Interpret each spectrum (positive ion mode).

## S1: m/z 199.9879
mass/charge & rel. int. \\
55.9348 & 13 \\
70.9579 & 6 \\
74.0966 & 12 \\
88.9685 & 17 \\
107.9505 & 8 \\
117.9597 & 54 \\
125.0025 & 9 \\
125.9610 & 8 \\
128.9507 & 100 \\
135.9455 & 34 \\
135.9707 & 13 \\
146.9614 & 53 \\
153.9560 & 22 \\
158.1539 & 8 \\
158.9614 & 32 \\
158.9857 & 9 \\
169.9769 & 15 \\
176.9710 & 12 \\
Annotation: Reads as inorganic or metal-containing ion. Estimated probability 0.80. Elutes at 267 s.

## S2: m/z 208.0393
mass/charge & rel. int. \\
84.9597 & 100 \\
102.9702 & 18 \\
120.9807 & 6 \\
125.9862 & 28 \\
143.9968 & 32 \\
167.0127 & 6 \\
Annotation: Reads as calcium adduct ion (CaC7H10N3O2+). Estimated probability 0.80. Elutes at 285 s.

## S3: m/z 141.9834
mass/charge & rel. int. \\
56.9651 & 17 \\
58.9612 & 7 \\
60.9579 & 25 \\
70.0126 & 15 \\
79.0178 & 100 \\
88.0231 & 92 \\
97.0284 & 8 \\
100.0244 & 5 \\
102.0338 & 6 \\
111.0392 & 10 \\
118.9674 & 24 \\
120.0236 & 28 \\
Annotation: Low-mass fragments fit 79.0178 C5H3O+. No formula scored well. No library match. Elutes at 282 s.

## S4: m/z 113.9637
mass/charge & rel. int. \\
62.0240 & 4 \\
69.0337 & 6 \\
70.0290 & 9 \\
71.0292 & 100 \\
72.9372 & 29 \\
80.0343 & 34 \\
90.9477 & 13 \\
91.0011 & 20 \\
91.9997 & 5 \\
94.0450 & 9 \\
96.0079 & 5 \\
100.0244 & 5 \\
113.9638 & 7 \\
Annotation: No formula scored well. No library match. Elutes at 273 s.

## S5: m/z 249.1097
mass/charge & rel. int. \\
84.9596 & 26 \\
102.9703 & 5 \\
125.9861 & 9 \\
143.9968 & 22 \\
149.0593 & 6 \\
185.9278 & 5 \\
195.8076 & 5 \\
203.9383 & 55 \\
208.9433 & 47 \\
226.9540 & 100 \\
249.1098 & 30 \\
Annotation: Reads as inorganic or metal-containing ion. Estimated probability 0.80. Elutes at 274 s.

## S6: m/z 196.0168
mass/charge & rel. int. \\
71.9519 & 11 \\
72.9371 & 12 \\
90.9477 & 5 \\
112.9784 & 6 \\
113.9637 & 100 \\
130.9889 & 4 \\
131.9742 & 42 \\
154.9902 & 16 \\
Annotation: Reads as inorganic or metal-containing ion. Estimated probability 0.80. Elutes at 285 s.

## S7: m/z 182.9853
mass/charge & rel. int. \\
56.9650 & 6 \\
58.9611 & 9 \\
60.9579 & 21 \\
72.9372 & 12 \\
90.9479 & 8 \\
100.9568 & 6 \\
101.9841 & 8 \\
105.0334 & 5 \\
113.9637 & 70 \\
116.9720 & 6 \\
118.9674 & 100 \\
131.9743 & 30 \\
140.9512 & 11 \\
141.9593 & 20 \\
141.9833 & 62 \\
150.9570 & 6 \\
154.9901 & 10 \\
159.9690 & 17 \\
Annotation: Reads as inorganic or metal-containing ion. Estimated probability 0.80. Elutes at 272 s.

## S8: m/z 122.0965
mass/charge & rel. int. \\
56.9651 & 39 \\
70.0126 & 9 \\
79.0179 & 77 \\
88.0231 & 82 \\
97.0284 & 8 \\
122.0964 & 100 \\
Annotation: Best ion formula, uncertain: C8H12N+. Possibly formed in the source. Some main peaks are unassigned, so the spectrum may be mixed. Elutes at 283 s.

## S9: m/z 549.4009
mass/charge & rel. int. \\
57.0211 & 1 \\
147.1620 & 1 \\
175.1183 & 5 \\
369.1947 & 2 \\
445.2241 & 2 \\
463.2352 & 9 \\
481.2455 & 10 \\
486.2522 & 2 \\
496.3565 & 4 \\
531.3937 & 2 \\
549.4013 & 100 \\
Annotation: Composition C30H53N4O5+; not identified further. Elutes at 293 s.

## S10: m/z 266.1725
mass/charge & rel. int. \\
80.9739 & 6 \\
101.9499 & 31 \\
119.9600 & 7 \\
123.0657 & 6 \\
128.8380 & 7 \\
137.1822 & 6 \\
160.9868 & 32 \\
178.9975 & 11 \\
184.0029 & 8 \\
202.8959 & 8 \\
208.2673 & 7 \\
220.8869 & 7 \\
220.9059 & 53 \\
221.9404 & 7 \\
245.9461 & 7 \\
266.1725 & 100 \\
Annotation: Composition C13H25NNaO3+; not identified further. Another ion of the same compound would help confirm this. Some main peaks are unassigned, so the spectrum may be mixed. Elutes at 290 s.

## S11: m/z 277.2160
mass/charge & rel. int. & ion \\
79.0542 & 17 & C6H7+ \\
81.0699 & 20 & C6H9+ \\
93.0698 & 40 & C7H9+ \\
95.0855 & 19 & C7H11+ \\
107.0855 & 29 & C8H11+ \\
109.1012 & 19 & C8H13+ \\
121.1014 & 25 & C9H13+ \\
133.1012 & 17 & C10H13+ \\
135.1166 & 35 & C10H15+ \\
147.1169 & 18 & C11H15+ \\
149.1327 & 20 & C11H17+ \\
201.9229 & 17 &  \\
213.9223 & 97 &  \\
231.9326 & 19 &  \\
235.1686 & 24 & C15H23O2+ (C3H6 lost) \\
236.9379 & 26 &  \\
259.2061 & 16 & C18H27O+ (H2O lost) \\
277.2155 & 100 & C18H29O2+ precursor \\
Annotation: Composition C18H29O2+; not identified further. Estimated probability 1.00. Elutes at 294 s.

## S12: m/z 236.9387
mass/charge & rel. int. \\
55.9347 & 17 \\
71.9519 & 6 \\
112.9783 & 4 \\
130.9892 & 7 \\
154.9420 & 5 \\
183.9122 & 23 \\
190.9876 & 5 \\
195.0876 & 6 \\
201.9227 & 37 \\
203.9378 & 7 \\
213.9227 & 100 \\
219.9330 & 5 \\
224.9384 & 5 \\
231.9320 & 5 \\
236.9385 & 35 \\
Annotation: Reads as inorganic or metal-containing ion. Estimated probability 0.80. Elutes at 279 s.

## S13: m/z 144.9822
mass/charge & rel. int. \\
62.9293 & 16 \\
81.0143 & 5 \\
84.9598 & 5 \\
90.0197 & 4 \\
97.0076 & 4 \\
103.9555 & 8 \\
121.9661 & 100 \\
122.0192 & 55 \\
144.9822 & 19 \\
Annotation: Reads as inorganic or metal-containing ion. Estimated probability 0.80. Elutes at 273 s.

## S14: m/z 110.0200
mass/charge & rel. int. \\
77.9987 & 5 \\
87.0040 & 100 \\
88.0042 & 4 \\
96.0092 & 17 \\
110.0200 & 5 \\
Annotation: Reads as magnesium adduct ion (MgC2H4N3O+). A better scan would help confirm this. Estimated probability 0.90. Elutes at 272 s.

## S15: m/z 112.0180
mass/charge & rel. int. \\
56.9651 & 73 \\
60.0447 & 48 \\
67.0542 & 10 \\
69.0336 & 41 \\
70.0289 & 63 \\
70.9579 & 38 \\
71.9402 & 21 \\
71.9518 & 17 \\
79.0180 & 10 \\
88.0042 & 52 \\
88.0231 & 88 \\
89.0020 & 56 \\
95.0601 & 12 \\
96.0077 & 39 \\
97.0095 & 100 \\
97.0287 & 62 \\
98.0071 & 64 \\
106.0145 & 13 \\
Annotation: Low-mass fragments fit 60.0447 C2H6NO+. No formula scored well. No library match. Elutes at 278 s.

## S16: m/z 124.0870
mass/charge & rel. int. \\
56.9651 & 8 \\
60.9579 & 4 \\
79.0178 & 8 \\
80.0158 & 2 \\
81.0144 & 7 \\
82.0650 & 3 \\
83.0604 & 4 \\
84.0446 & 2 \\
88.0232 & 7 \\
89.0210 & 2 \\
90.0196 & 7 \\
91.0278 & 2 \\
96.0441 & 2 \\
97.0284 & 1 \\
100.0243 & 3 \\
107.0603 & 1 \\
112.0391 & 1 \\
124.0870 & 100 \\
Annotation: Neutral losses: NH3 to 107.0603. Low-mass fragments fit 107.0603 C6H7N2+, 83.0604 C4H7N2+, 82.0650 C5H8N+. No formula scored well. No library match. Elutes at 274 s.

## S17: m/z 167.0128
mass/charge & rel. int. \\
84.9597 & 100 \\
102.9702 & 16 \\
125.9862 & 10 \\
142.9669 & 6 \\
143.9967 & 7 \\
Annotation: Reads as inorganic or metal-containing ion. Estimated probability 0.80. Elutes at 292 s.

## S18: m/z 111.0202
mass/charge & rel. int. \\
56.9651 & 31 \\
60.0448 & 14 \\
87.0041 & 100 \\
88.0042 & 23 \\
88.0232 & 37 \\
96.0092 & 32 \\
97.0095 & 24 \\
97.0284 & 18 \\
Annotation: No formula scored well. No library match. Elutes at 273 s.

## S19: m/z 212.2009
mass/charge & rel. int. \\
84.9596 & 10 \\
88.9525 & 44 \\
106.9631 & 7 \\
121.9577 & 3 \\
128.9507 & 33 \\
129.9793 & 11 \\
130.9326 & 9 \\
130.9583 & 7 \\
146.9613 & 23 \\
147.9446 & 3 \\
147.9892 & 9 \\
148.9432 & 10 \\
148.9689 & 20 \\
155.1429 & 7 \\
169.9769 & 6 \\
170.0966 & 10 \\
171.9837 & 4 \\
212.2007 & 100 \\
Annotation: Best ion formula, uncertain: C13H26NO+. The call may need more than this one scan. Some main peaks are unassigned, so the spectrum may be mixed. Elutes at 280 s.

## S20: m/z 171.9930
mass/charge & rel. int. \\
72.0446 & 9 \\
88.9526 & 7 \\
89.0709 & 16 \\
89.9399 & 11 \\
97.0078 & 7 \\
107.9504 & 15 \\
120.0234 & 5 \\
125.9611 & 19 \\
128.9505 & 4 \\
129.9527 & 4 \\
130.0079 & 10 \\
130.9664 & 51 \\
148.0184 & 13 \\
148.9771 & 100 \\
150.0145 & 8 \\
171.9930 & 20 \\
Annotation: Reads as inorganic or metal-containing ion. Estimated probability 0.80. Elutes at 267 s.

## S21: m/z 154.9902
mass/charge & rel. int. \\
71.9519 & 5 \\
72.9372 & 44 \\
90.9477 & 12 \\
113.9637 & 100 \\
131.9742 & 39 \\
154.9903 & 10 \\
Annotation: Reads as inorganic or metal-containing ion. Estimated probability 0.80. Elutes at 276 s.

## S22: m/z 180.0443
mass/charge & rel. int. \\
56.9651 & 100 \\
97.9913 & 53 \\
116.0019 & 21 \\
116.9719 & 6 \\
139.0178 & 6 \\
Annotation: Reads as calcium adduct ion (CaC6H10N3O+). Estimated probability 0.94. Elutes at 289 s.

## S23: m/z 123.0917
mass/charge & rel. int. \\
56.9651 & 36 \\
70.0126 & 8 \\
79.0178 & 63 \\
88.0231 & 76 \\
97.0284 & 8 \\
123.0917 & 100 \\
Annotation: Best ion formula, uncertain: C7H11N2+. The call may need more than this one scan. Some main peaks are unassigned, so the spectrum may be mixed. Elutes at 265 s.

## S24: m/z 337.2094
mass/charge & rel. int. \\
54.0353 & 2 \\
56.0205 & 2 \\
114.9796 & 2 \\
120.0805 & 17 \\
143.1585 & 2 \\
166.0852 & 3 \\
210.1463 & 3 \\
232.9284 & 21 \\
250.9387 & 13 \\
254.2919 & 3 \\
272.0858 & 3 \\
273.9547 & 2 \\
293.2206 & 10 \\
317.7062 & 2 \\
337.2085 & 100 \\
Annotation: Composition C16H30N2NaO4+; not identified further. Another ion of the same compound would help confirm this. Elutes at 272 s.

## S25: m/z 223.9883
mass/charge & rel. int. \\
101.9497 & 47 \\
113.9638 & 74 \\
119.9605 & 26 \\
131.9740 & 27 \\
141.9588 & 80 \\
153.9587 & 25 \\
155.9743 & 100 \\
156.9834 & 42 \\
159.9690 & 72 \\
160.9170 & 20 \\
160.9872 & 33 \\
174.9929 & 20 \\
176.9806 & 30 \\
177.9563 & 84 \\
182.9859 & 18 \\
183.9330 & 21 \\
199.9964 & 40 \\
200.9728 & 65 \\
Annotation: Reads as inorganic or metal-containing ion. Estimated probability 0.80. Elutes at 276 s.

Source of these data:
Species named by the depositors: Mammalia
MS platform: Q Exactive
Study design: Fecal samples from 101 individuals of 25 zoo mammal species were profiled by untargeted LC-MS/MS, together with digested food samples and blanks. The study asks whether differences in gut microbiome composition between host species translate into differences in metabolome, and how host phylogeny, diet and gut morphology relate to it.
Method: LC-MS/MS, Q Exactive, DDA
Material: in vitro digested food
Extract: 50% methanol
Project: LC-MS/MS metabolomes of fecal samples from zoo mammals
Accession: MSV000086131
